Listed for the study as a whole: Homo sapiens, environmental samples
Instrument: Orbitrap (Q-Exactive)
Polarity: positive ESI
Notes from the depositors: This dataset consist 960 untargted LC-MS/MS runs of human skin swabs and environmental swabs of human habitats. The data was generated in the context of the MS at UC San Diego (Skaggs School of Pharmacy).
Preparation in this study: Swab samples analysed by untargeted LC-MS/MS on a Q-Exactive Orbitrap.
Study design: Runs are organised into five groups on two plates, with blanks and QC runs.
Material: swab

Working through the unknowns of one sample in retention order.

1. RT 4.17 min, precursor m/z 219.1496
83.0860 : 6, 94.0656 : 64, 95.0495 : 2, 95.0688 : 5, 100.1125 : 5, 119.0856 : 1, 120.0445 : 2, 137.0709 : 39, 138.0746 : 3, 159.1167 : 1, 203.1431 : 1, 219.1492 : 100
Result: Likely 1-cyclohexyl-3-phenylurea, O=C(Nc1ccccc1)NC1CCCCC1 (C13H18N2O, [M+H]+). Likely class: Benzene and substituted derivatives.
Structure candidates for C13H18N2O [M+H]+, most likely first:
1-cyclohexyl-3-phenylurea, O=C(Nc1ccccc1)NC1CCCCC1 (76%)
not listed (24%)
Peaks:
83.0860 = C6H11+
94.0656 = C6H8N+
100.1125 = C6H14N+
137.0709 = C7H9N2O+ (C6H10 lost)
219.1492 = precursor

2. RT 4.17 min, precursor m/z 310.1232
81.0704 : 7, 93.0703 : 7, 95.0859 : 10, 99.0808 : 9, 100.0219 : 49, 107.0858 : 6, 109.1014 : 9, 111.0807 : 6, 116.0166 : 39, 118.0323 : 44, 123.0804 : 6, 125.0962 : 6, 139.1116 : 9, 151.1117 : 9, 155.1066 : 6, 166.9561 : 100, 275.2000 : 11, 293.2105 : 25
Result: By mass alone: 125.0962 C8H13O+, 123.0804 C8H11O+, 111.0807 C7H11O+, 109.1014 C8H13+, 107.0858 C8H11+, 99.0808 C6H11O+, 95.0859 C7H11+, 93.0703 C7H9+, 81.0704 C6H9+.

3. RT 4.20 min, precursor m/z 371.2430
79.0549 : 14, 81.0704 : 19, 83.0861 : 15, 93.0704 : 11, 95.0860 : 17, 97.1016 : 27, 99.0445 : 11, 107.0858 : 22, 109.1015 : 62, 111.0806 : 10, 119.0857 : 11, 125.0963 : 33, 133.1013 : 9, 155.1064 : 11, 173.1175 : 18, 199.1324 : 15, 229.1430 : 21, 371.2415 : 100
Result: Tentative composition C20H35O6+. A better scan would help confirm this.
Peaks:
79.0549 = C6H7+
81.0704 = C6H9+
83.0861 = C6H11+
93.0704 = C7H9+
95.0860 = C7H11+
97.1016 = C7H13+
99.0445 = C5H7O2+
107.0858 = C8H11+
109.1015 = C8H13+
111.0806 = C7H11O+
119.0857 = C9H11+
125.0963 = C8H13O+
133.1013 = C10H13+
155.1064 = C9H15O2+
173.1175 = C9H17O3+
199.1324 = C11H19O3+
229.1430 = C12H21O4+
371.2415 = precursor

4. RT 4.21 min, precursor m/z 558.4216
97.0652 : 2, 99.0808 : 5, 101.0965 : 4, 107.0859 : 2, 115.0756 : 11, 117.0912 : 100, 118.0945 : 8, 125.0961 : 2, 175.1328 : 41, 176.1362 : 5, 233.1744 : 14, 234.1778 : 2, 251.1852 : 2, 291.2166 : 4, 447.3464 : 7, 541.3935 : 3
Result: [M+NH4]+ of C27H56O10; best candidate, uncertain: PPG (9), CC(O)COC(C)COC(C)COC(C)COC(C)COC(C)COC(C)COC(C)COC(C)CO. Likely class: Organooxygen compounds.
Structure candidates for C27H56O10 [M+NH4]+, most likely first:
PPG (9), CC(O)COC(C)COC(C)COC(C)COC(C)COC(C)COC(C)COC(C)COC(C)CO (66%)
not listed (34%)
Peaks:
99.0808 = C6H11O+
101.0965 = C6H13O+
115.0756 = C6H11O2+
117.0912 = C6H13O2+
175.1328 = C9H19O3+
233.1744 = C12H25O4+

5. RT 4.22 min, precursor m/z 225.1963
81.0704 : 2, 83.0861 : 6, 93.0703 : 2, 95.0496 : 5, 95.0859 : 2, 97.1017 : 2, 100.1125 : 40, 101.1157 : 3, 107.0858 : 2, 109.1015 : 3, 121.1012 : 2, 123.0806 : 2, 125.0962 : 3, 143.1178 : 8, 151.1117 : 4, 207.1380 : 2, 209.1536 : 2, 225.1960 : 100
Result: Likely Dicyclohexylurea, O=C(NC1CCCCC1)NC1CCCCC1 (C13H24N2O, [M+H]+).
Structure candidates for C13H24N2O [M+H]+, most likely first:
Dicyclohexylurea, O=C(NC1CCCCC1)NC1CCCCC1 (79%)
not listed (21%)
Peaks:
81.0704 = C6H9+
83.0861 = C6H11+ (*C1CCCCC1)
93.0703 = C7H9+
95.0496 = C6H7O+
95.0859 = C7H11+
97.1017 = C7H13+
100.1125 = C6H14N+ (*NC1CCCCC1)
107.0858 = C8H11+
109.1015 = C8H13+
121.1012 = C9H13+
123.0806 = C8H11O+
125.0962 = C8H13O+
143.1178 = C7H15N2O+ (*NC(=O)NC1CCCCC1)
151.1117 = C10H15O+ (C3H10N2 lost)
225.1960 = precursor

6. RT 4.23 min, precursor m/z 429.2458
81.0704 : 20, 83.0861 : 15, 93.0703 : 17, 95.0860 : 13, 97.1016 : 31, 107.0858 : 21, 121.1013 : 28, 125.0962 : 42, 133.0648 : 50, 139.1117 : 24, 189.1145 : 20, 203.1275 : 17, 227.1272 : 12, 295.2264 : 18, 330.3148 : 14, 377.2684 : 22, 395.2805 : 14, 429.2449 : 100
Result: By mass alone: 139.1117 C9H15O+, 125.0962 C8H13O+, 121.1013 C9H13+, 107.0858 C8H11+, 97.1016 C7H13+, 95.0860 C7H11+, 93.0703 C7H9+, 83.0861 C6H11+, 81.0704 C6H9+. Ranked ion formulas (unconfirmed): C22H37O8+ 0.50.

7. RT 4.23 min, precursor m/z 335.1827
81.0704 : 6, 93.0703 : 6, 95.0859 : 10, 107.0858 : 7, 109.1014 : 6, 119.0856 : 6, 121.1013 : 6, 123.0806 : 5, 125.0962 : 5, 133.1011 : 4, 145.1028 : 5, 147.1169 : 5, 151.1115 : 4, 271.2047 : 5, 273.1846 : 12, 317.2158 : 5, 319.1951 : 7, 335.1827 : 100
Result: Tentative composition C17H28NaO5+.
Structure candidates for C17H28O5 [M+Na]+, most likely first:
Arteether, CCOC1OC2OC3(C)CCC4C(C)CCC(C1C)C24OO3 (26%)
not listed (74%)
Peaks:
81.0704 = C6H9+
93.0703 = C7H9+
95.0859 = C7H11+
107.0858 = C8H11+
109.1014 = C8H13+
119.0856 = C9H11+
121.1013 = C9H13+
123.0806 = C8H11O+
125.0962 = C8H13O+
133.1011 = C10H13+
147.1169 = C11H15+
151.1115 = C10H15O+
335.1827 = precursor

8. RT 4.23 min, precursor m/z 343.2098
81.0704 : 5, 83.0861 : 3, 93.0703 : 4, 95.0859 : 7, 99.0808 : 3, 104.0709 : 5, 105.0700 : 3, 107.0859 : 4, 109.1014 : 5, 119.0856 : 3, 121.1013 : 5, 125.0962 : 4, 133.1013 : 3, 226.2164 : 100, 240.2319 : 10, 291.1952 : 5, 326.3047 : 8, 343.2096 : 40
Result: Tentative composition C18H31O6+. Another ion of the same compound would help confirm this. Some main peaks are unassigned, so the spectrum may be mixed.

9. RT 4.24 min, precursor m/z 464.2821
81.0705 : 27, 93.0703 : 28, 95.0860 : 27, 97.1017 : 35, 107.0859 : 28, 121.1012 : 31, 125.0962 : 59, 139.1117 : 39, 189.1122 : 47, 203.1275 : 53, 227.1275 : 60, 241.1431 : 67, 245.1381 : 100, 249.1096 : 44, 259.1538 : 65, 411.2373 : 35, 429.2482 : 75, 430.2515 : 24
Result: Tentative composition C22H42NO9+.
Peaks:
81.0705 = C6H9+
93.0703 = C7H9+
95.0860 = C7H11+
97.1017 = C7H13+
107.0859 = C8H11+
121.1012 = C9H13+
125.0962 = C8H13O+
139.1117 = C9H15O+
189.1122 = C9H17O4+
203.1275 = C10H19O4+
227.1275 = C12H19O4+
241.1431 = C13H21O4+
245.1381 = C12H21O5+
259.1538 = C13H23O5+
411.2373 = C22H35O7+ (2 H2O + NH3 lost)
429.2482 = C22H37O8+ (H2O + NH3 lost)

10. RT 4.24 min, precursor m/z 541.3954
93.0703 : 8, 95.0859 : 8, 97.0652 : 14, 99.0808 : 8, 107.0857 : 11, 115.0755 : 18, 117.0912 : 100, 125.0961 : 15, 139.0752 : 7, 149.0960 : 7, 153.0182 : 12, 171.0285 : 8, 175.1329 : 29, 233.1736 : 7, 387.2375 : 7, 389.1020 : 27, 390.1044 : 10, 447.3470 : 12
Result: Tentatively PPG (9), CC(O)COC(C)COC(C)COC(C)COC(C)COC(C)COC(C)COC(C)COC(C)CO or a related isomer (C27H56O10, [M+H]+).
Structure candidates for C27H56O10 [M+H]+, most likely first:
PPG (9), CC(O)COC(C)COC(C)COC(C)COC(C)COC(C)COC(C)COC(C)COC(C)CO (32%)
not listed (68%)
Peaks:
93.0703 = C7H9+
95.0859 = C7H11+
97.0652 = C6H9O+
99.0808 = C6H11O+
107.0857 = C8H11+
115.0755 = C6H11O2+
117.0912 = C6H13O2+
125.0961 = C8H13O+
139.0752 = C8H11O2+
149.0960 = C10H13O+
153.0182 = C7H5O4+
171.0285 = C7H7O5+
175.1329 = C9H19O3+
233.1736 = C12H25O4+

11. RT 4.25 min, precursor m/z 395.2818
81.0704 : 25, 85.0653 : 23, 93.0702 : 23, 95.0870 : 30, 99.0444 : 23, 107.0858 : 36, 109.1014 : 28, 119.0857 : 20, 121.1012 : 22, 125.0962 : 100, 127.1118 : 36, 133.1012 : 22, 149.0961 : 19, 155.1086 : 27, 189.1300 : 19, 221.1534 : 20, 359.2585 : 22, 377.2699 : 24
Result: By mass alone: 149.0961 C10H13O+, 133.1012 C10H13+, 127.1118 C8H15O+, 125.0962 C8H13O+, 121.1012 C9H13+, 119.0857 C9H11+, 109.1014 C8H13+, 107.0858 C8H11+, 99.0444 C5H7O2+, 93.0702 C7H9+, 85.0653 C5H9O+, 81.0704 C6H9+. Ranked ion formulas (unconfirmed): C20H43O5S+ 0.11; C22H40N2O2P+ 0.10.

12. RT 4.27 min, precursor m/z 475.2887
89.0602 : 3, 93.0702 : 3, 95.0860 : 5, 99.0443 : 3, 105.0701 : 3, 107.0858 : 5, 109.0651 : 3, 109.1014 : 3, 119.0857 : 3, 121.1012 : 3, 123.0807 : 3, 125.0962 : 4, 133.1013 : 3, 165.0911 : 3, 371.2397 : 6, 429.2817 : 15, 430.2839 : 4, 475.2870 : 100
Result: Tentative composition C28H43O4S+. A better scan would help confirm this.
Structure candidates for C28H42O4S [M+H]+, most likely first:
CSC(=O)CCC1(C)C(C)CCC2(C)C3CCC4(C)CCC(C)(C(=O)O)CC4C3=CC(=O)C12 (10%)
not listed (90%)
Peaks:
93.0702 = C7H9+
95.0860 = C7H11+
99.0443 = C5H7O2+
105.0701 = C8H9+
107.0858 = C8H11+
109.0651 = C7H9O+
109.1014 = C8H13+
119.0857 = C9H11+
121.1012 = C9H13+
123.0807 = C8H11O+
125.0962 = C8H13O+
133.1013 = C10H13+
165.0911 = C10H13O2+
371.2397 = C24H35OS+
429.2817 = C27H41O2S+ (CH2O2 lost)
475.2870 = precursor

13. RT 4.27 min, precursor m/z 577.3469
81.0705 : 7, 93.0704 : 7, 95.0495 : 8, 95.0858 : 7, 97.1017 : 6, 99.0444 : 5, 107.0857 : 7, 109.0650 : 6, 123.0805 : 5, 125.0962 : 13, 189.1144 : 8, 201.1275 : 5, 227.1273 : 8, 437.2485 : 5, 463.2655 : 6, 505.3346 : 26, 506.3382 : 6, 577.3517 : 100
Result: By mass alone: 125.0962 C8H13O+, 123.0805 C8H11O+, 109.0650 C7H9O+, 107.0857 C8H11+, 99.0444 C5H7O2+, 97.1017 C7H13+, 95.0858 C7H11+, 95.0495 C6H7O+, 93.0704 C7H9+, 81.0705 C6H9+.

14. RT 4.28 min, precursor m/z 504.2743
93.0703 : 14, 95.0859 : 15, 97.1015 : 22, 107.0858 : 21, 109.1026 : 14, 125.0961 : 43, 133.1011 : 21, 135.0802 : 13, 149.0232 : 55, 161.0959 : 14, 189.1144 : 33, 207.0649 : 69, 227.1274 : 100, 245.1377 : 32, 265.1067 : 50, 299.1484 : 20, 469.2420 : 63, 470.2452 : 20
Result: By mass alone: 133.1011 C10H13+, 125.0961 C8H13O+, 107.0858 C8H11+, 97.1015 C7H13+, 95.0859 C7H11+, 93.0703 C7H9+.

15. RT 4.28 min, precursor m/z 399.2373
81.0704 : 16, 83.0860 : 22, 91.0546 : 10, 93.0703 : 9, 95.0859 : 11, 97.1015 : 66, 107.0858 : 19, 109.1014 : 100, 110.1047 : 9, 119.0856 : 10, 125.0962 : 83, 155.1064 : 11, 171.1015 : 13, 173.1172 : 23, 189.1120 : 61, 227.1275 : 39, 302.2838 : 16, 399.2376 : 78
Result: Likely formula C21H34O7 ([M+H]+, ion C21H35O7+).
Peaks:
81.0704 = C6H9+
83.0860 = C6H11+
91.0546 = C7H7+
93.0703 = C7H9+
95.0859 = C7H11+
97.1015 = C7H13+
107.0858 = C8H11+
109.1014 = C8H13+
119.0856 = C9H11+
125.0962 = C8H13O+
155.1064 = C9H15O2+
171.1015 = C9H15O3+
173.1172 = C9H17O3+
189.1120 = C9H17O4+
227.1275 = C12H19O4+
399.2376 = precursor

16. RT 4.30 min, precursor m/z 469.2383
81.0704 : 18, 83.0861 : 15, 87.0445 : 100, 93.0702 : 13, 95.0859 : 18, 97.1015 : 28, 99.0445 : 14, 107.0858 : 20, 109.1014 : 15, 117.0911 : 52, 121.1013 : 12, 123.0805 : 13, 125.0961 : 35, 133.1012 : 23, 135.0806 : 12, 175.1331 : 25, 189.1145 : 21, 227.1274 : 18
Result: Likely formula C22H38O9 ([M+Na]+, ion C22H38NaO9+). A better scan would help confirm this.
Peaks:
81.0704 = C6H9+
83.0861 = C6H11+
87.0445 = C4H7O2+
93.0702 = C7H9+
95.0859 = C7H11+
97.1015 = C7H13+
99.0445 = C5H7O2+
107.0858 = C8H11+
109.1014 = C8H13+
117.0911 = C6H13O2+
121.1013 = C9H13+
123.0805 = C8H11O+
125.0961 = C8H13O+
133.1012 = C10H13+
135.0806 = C9H11O+
175.1331 = C9H19O3+
227.1274 = C12H19O4+

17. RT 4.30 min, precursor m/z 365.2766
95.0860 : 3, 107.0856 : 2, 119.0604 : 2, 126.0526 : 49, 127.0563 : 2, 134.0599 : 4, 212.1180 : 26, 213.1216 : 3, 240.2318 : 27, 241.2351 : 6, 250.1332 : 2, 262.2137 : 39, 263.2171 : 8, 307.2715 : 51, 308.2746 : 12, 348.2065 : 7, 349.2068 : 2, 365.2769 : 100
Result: [M+Na]+ of C19H38N2O3; probably Lauramidopropyl betaine, CCCCCCCCCCCC(=O)NCCC[N+](C)(C)CC(=O)[O-] or a near isomer. Likely class: Carboxylic acids and derivatives.
Structure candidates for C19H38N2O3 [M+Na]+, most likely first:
Lauramidopropyl betaine, CCCCCCCCCCCC(=O)NCCC[N+](C)(C)CC(=O)[O-] (89%)
not listed (11%)
Peaks:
95.0860 = C7H11+
126.0526 = C4H9NNaO2+
134.0599 = C8H8NO+
240.2318 = C15H30NO+
262.2137 = C15H29NNaO+
307.2715 = C17H36N2NaO+ (C2H2O2 lost)
365.2769 = precursor

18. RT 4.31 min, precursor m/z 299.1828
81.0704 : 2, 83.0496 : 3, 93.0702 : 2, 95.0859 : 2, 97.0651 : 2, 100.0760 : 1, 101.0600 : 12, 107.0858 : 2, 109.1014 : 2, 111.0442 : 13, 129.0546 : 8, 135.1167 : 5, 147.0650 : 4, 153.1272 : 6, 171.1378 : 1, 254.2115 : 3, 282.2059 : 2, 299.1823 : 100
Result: By mass alone: 135.1167 C10H15+, 109.1014 C8H13+, 107.0858 C8H11+, 101.0600 C5H9O2+, 100.0760 C5H10NO+, 97.0651 C6H9O+, 95.0859 C7H11+, 93.0702 C7H9+, 83.0496 C5H7O+, 81.0704 C6H9+.

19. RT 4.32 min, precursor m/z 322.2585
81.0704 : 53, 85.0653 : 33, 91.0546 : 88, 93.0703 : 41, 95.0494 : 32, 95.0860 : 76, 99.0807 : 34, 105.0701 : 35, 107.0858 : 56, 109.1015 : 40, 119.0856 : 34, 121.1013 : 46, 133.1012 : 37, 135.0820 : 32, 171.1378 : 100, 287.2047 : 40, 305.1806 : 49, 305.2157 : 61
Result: Tentative composition C16H36NO5+. A better scan would help confirm this.
Peaks:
81.0704 = C6H9+
85.0653 = C5H9O+
91.0546 = C7H7+
93.0703 = C7H9+
95.0494 = C6H7O+
95.0860 = C7H11+
99.0807 = C6H11O+
105.0701 = C8H9+
107.0858 = C8H11+
109.1015 = C8H13+
119.0856 = C9H11+
121.1013 = C9H13+
133.1012 = C10H13+
171.1378 = C10H19O2+

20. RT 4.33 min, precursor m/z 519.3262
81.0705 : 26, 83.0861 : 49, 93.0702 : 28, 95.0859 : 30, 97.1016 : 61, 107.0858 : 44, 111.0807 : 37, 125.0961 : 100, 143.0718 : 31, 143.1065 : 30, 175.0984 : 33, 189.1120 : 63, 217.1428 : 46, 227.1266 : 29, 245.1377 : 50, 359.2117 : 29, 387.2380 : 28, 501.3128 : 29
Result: Tentative composition C25H47N2O9+. Another ion of the same compound would help confirm this.
Peaks:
81.0705 = C6H9+
83.0861 = C6H11+
93.0702 = C7H9+
95.0859 = C7H11+
97.1016 = C7H13+
107.0858 = C8H11+
111.0807 = C7H11O+
125.0961 = C8H13O+
143.1065 = C8H15O2+
175.0984 = C11H13NO+•
189.1120 = C9H17O4+
217.1428 = C11H21O4+
245.1377 = C12H21O5+
387.2380 = C20H35O7+

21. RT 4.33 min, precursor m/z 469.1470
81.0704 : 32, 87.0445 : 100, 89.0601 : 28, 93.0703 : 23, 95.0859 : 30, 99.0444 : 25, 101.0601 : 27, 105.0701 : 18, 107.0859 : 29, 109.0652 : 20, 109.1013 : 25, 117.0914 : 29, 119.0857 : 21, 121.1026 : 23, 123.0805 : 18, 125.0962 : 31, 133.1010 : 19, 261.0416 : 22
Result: By mass alone: 133.1010 C10H13+, 125.0962 C8H13O+, 123.0805 C8H11O+, 119.0857 C9H11+, 117.0914 C6H13O2+, 109.1013 C8H13+, 109.0652 C7H9O+, 107.0859 C8H11+, 105.0701 C8H9+, 101.0601 C5H9O2+, 99.0444 C5H7O2+, 95.0859 C7H11+, 93.0703 C7H9+, 89.0601 C4H9O2+, 87.0445 C4H7O2+, 81.0704 C6H9+. Commonly read as 89.0601 (polyethylene glycol unit), though other structures fit. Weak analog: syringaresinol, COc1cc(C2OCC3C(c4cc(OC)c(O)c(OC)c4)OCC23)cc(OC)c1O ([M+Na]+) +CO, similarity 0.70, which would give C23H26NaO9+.

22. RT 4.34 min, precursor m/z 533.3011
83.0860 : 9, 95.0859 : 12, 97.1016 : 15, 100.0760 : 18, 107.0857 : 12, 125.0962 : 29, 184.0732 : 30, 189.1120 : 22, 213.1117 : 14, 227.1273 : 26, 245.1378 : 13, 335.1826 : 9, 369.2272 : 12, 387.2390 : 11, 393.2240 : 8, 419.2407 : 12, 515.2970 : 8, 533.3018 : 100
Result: By mass alone: 125.0962 C8H13O+, 107.0857 C8H11+, 100.0760 C5H10NO+, 97.1016 C7H13+, 95.0859 C7H11+, 83.0860 C6H11+.

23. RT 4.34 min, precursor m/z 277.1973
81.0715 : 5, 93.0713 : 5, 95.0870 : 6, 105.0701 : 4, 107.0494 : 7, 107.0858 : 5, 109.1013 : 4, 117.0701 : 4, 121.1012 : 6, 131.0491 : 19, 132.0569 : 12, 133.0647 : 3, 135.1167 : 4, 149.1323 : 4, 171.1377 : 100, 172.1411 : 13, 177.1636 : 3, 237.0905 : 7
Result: By mass alone: 121.1012 C9H13+, 107.0858 C8H11+.

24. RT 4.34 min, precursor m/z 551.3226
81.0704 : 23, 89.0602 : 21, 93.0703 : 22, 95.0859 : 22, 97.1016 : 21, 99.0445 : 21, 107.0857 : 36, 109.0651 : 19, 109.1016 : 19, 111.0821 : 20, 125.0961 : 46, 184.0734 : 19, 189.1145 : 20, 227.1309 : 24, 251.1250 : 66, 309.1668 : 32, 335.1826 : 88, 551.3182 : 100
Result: By mass alone: 125.0961 C8H13O+, 109.1016 C8H13+, 109.0651 C7H9O+, 107.0857 C8H11+, 99.0445 C5H7O2+, 97.1016 C7H13+, 95.0859 C7H11+, 93.0703 C7H9+, 89.0602 C4H9O2+, 81.0704 C6H9+. Commonly read as 89.0602 (polyethylene glycol unit), though other structures fit.

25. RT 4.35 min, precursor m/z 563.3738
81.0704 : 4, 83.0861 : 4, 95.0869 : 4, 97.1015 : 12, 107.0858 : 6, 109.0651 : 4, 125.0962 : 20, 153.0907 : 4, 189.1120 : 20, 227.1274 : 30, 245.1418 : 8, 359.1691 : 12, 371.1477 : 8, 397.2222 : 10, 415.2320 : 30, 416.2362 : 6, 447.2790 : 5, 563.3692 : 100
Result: By mass alone: 125.0962 C8H13O+, 109.0651 C7H9O+, 107.0858 C8H11+, 97.1015 C7H13+, 83.0861 C6H11+, 81.0704 C6H9+.
